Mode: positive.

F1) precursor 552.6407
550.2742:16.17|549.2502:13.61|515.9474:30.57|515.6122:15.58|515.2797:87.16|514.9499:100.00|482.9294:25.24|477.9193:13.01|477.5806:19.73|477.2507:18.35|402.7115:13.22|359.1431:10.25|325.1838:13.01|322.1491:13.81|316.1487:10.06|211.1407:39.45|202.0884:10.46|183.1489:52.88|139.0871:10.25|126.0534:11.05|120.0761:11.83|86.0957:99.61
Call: By mass alone: 139.0871 C7H11N2O+, 86.0957 C5H12N+. Possible markers: 86.0957 (leucine or isoleucine immonium). Formula: undetermined. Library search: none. RT 3.0 min.

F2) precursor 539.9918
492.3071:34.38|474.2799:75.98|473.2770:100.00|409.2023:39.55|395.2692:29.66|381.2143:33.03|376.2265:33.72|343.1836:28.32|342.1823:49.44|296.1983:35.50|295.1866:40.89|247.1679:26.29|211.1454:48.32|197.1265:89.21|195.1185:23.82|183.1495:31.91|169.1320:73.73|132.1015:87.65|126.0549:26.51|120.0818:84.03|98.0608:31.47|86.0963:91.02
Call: By mass alone: 98.0608 C5H8NO+, 86.0963 C5H12N+. Possible markers: 86.0963 (leucine or isoleucine immonium). Formula: undetermined. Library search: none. RT 3.1 min.

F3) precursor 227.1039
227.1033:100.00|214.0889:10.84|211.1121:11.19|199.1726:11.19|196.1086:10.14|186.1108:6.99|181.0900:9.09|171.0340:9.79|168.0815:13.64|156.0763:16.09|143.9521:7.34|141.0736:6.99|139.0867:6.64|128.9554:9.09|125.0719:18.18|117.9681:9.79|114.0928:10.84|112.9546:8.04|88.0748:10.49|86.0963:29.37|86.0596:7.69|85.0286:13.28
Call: By mass alone: 139.0867 C7H11N2O+, 88.0748 C4H10NO+, 86.0963 C5H12N+, 86.0596 C4H8NO+, 85.0286 C4H5O2+. Possible markers: 86.0963 (leucine or isoleucine immonium). Formula: undetermined. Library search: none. RT 3.6 min.

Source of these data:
Source given for the study: Homo sapiens
Instrument: maXis
Study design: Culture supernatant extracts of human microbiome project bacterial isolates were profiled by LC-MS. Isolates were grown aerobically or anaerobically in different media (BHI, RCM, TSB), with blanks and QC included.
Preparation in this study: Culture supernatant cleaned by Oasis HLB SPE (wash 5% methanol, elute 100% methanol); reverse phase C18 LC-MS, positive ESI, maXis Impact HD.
Sample: setting: aerobic; extract: SPE, 100% methanol elution; medium: reinforced clostridial medium; material: culture supernatant; strain: Lactobacillus iners UPII 143-D; method: C18 reverse phase, positive ESI, maXis Impact HD
Study: HMP cultures full set
Accession: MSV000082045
